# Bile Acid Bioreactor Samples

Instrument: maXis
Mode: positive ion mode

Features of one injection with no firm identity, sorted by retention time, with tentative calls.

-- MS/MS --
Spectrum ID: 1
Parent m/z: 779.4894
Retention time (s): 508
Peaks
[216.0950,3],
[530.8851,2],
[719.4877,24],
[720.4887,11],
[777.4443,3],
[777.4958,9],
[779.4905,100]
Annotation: Composition C38H76KO13+; not identified further. This ion alone may not settle the call.

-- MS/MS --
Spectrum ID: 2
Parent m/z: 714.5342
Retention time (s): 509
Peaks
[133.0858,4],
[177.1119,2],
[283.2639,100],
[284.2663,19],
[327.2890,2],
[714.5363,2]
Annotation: Likely CCCCCCCCCCCCCCCC(=O)OCCOCCOCCOCCOCCOCCOCCOCCOCCOCCO or a close isomer (C36H72O12, [M+NH4]+). Estimated probability 0.74.
Peak assignments: 133.0858 C6H13O3+ | 283.2639 C18H35O2+ | 714.5363 precursor
Candidates for C36H72O12 [M+NH4]+, with the chance of each: CCCCCCCCCCCCCCCC(=O)OCCOCCOCCOCCOCCOCCOCCOCCOCCOCCO, p=74% | something else, p=26%

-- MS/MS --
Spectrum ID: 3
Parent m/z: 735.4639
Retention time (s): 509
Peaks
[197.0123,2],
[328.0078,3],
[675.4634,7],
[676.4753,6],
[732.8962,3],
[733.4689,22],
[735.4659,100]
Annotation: Composition C36H72KO12+; not identified further. This ion alone may not settle the call.

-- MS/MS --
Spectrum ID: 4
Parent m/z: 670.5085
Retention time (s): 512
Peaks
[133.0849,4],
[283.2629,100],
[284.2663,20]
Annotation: Likely CCCCCCCCCCCCCCCC(=O)OCCOCCOCCOCCOCCOCCOCCOCCOCCO or a close isomer (C34H68O11, [M+NH4]+). Likely class: Fatty Acyls. Estimated probability 0.71.
Peak assignments: 283.2629 C18H35O2+
Candidates for C34H68O11 [M+NH4]+, with the chance of each: CCCCCCCCCCCCCCCC(=O)OCCOCCOCCOCCOCCOCCOCCOCCOCCO, p=71% | something else, p=29%

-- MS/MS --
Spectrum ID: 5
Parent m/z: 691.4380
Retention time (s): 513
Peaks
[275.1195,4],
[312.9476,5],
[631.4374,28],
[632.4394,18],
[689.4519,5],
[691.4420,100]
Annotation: Composition C34H68KO11+; not identified further. This ion alone may not settle the call.

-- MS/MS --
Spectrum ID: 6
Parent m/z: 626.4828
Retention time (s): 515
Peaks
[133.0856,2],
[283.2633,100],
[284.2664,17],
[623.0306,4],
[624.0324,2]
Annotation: Tentatively CCCCCCCCCCCCCCCC(=O)OCCOCCOCCOCCOCCOCCOCCOCCO or a related isomer (C32H64O10, [M+NH4]+). Estimated probability 0.69.
Peak assignments: 283.2633 C18H35O2+
Candidates for C32H64O10 [M+NH4]+, with the chance of each: CCCCCCCCCCCCCCCC(=O)OCCOCCOCCOCCOCCOCCOCCOCCO, p=69% | something else, p=31%

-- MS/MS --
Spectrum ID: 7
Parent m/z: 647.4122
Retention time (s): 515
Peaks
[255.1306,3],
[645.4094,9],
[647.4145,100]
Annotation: Best ion formula, uncertain: C32H64KO10+. This ion alone may not settle the call.

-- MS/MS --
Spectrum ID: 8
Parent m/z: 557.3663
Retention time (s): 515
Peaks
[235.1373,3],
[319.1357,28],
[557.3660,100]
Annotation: Tentatively CCCCCCCCCCCCCCCC(=O)OCCOCCOCCOCCOCCOCC(=O)O or a related isomer (C28H54O9, [M+Na]+). A better scan would help confirm this. Estimated probability 0.69.
Candidates for C28H54O9 [M+Na]+, with the chance of each: CCCCCCCCCCCCCCCC(=O)OCCOCCOCCOCCOCCOCC(=O)O, p=69% | something else, p=31%

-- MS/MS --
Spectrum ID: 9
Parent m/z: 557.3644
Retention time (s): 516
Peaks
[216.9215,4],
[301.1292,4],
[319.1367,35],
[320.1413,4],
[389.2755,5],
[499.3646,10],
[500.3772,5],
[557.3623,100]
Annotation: Likely CCCCCCCCCCCCCCCC(=O)OCCOCCOCCOCCOCCOCC(=O)O or a close isomer (C28H54O9, [M+Na]+). Likely class: Carboxylic acids and derivatives. Estimated probability 0.70.
Candidates for C28H54O9 [M+Na]+, with the chance of each: CCCCCCCCCCCCCCCC(=O)OCCOCCOCCOCCOCCOCC(=O)O, p=70% | something else, p=30%

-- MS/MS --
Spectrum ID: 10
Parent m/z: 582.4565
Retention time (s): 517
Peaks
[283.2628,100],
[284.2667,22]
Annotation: Likely CCCCCCCCCCCCCCCC(=O)OCCOCCOCCOCCOCCOCCOCCO or a close isomer (C30H60O9, [M+NH4]+). Likely class: Fatty Acyls. Estimated probability 0.74.
Peak assignments: 283.2628 C18H35O2+
Candidates for C30H60O9 [M+NH4]+, with the chance of each: CCCCCCCCCCCCCCCC(=O)OCCOCCOCCOCCOCCOCCOCCO, p=74% | something else, p=26%

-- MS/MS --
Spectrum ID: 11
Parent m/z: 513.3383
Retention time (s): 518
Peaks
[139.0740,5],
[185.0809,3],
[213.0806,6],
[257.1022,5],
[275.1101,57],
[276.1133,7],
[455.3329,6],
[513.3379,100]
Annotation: Likely CCCCCCCCCCCCCCCC(=O)OCCOCCOCCOCCOCC(=O)O or a close isomer (C26H50O8, [M+Na]+). Estimated probability 0.76.
Peak assignments: 185.0809 C9H13O4+ | 513.3379 precursor
Candidates for C26H50O8 [M+Na]+, with the chance of each: CCCCCCCCCCCCCCCC(=O)OCCOCCOCCOCCOCC(=O)O, p=76% | something else, p=24%

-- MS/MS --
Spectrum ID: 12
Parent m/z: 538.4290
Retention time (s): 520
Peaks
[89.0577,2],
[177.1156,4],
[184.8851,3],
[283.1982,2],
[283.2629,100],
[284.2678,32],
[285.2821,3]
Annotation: Likely CCCCCCCCCCCCCCCC(=O)OCCOCCOCCOCCOCCOCCO or a close isomer (C28H56O8, [M+NH4]+). Likely class: Fatty Acyls. Estimated probability 0.71.
Peak assignments: 283.2629 C18H35O2+
Candidates for C28H56O8 [M+NH4]+, with the chance of each: CCCCCCCCCCCCCCCC(=O)OCCOCCOCCOCCOCCOCCO, p=71% | something else, p=29%

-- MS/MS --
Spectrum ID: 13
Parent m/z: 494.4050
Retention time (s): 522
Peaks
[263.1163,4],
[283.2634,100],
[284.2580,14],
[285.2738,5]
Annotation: Composition C26H56NO7+; not identified further. A better scan would help confirm this. Much of the strong signal is not assigned to this ion.

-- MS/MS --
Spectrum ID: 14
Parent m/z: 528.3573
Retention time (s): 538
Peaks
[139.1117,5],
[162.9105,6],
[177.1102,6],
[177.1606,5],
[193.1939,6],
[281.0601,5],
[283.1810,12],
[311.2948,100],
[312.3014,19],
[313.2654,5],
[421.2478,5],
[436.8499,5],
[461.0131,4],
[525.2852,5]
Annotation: Best ion formula, uncertain: C25H54NO8S+. Estimated probability 0.70.
Peak assignments: 139.1117 C9H15O+ | 177.1102 C8H17O4+ | 193.1939 C14H25+ | 311.2948 C20H39O2+
Candidates for C25H50O8S [M+NH4]+, with the chance of each: CCCCCCCCCCCCCCCCCC(=O)OCCOCC(O)COCCS(=O)(=O)O (in silico), p=15% | something else, p=85%

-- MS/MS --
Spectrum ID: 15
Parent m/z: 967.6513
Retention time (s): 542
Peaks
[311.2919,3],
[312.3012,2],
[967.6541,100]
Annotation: Likely formula C48H96O17 ([M+Na]+, ion C48H96NaO17+). This ion alone may not settle the call. Estimated probability 0.75.
Peak assignments: 311.2919 C20H39O2+ | 967.6541 precursor

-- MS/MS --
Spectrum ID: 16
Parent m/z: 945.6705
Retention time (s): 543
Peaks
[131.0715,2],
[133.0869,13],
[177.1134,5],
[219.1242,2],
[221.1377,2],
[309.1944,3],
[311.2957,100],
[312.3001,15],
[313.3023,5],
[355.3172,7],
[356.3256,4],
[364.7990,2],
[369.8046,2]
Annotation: Best ion formula, uncertain: C48H97O17+. Estimated probability 0.80.
Peak assignments: 133.0869 C6H13O3+ | 177.1134 C8H17O4+ | 311.2957 C20H39O2+ | 355.3172 C22H43O3+

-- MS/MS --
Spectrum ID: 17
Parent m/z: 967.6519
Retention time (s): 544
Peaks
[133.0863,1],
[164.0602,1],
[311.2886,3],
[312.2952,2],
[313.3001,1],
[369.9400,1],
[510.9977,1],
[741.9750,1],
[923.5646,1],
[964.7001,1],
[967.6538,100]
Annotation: Best ion formula, uncertain: C48H96NaO17+. This ion alone may not settle the call.

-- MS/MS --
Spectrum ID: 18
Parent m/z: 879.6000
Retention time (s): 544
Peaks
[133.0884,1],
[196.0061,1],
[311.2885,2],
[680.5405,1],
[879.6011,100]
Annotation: Best ion formula, uncertain: C44H88NaO15+. This ion alone may not settle the call.

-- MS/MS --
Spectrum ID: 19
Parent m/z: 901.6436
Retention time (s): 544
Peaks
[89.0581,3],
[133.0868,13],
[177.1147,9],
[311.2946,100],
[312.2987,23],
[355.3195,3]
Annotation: Best ion formula, uncertain: C46H93O16+. Estimated probability 0.62.
Peak assignments: 133.0868 C6H13O3+ | 311.2946 C20H39O2+
Candidates for C46H92O16 [M+H]+, with the chance of each: CCCCCCCCCCCCCCCCCC(=O)OCCOCCOCCOCCOCCOCCOCCOCCOCCOCCOCCOCCOCCOCCO, p=49% | something else, p=51%

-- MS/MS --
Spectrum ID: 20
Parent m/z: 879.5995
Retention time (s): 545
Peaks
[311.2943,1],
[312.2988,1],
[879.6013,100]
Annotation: Best ion formula, uncertain: C44H88NaO15+. This ion alone may not settle the call. Estimated probability 0.72.
Peak assignments: 311.2943 C20H39O2+ | 879.6013 precursor

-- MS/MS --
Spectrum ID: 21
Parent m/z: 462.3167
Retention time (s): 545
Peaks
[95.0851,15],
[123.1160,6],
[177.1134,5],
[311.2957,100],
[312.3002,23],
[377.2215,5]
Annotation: Best ion formula, uncertain: C27H44NO5+. A better scan would help confirm this. Estimated probability 0.69.
Peak assignments: 95.0851 C7H11+ | 123.1160 C9H15+ | 311.2957 C20H39O2+
Candidates for C27H40O5 [M+NH4]+, with the chance of each: CC1CCC2(OC1)OC1CC3C4CCC5CC(O)CCC5(C)C4C(=O)C(=O)C3(C)C1C2C, p=6% | Nummularogenin, CC1CCC2(OC1)OC1CC3C4CCC5CC(O)C(=O)CC5(C)C4CC(=O)C3(C)C1C2C, p=4% | something else, p=90%

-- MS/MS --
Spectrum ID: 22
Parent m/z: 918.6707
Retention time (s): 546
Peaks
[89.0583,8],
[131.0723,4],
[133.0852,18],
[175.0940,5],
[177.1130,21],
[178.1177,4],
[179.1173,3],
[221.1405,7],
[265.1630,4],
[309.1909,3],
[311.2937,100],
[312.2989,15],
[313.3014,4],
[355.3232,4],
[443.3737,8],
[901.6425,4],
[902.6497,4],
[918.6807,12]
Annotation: Tentatively CCCCCCCCCCCCCCCCCC(=O)OCCOCCOCCOCCOCCOCCOCCOCCOCCOCCOCCOCCOCCOCCO or a related isomer (C46H92O16, [M+NH4]+). Estimated probability 0.67.
Peak assignments: 89.0583 C4H9O2+ | 133.0852 C6H13O3+ | 177.1130 C8H17O4+ | 265.1630 C12H25O6+ | 311.2937 C20H39O2+ | 443.3737 C26H51O5+ | 918.6807 precursor
Candidates for C46H92O16 [M+NH4]+, with the chance of each: CCCCCCCCCCCCCCCCCC(=O)OCCOCCOCCOCCOCCOCCOCCOCCOCCOCCOCCOCCOCCOCCO, p=67% | something else, p=33%

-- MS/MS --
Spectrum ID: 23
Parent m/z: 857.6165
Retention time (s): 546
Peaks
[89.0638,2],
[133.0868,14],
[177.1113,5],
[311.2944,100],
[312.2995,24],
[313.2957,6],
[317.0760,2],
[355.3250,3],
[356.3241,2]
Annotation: Best ion formula, uncertain: C44H89O15+. Estimated probability 0.73.
Peak assignments: 133.0868 C6H13O3+ | 177.1113 C8H17O4+ | 311.2944 C20H39O2+

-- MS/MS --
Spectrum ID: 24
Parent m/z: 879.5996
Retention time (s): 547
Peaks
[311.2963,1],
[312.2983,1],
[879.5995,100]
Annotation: Best ion formula, uncertain: C44H88NaO15+. This ion alone may not settle the call. Estimated probability 0.72.
Peak assignments: 311.2963 C20H39O2+ | 879.5995 precursor

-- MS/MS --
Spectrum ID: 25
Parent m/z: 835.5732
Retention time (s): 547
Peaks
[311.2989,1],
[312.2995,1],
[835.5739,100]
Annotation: Tentatively CCCCCCCCCCCCCCCCCC(=O)OCCOCCOCCOCCOCCOCCOCCOCCOCCOCCOCCOCCO or a related isomer (C42H84O14, [M+Na]+). This ion alone may not settle the call. Estimated probability 0.62.
